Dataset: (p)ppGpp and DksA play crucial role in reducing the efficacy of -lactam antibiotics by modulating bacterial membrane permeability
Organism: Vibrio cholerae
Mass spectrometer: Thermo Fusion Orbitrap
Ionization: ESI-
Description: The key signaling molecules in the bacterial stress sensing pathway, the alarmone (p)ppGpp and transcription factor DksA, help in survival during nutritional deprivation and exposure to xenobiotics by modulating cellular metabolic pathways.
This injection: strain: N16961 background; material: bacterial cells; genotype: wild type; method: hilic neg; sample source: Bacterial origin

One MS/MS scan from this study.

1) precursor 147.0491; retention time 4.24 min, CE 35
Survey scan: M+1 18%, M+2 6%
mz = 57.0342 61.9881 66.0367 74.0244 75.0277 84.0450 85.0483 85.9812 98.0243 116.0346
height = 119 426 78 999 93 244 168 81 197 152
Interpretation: Tentative composition C5H8NO4-. The selected precursor is its M+1 isotope peak.
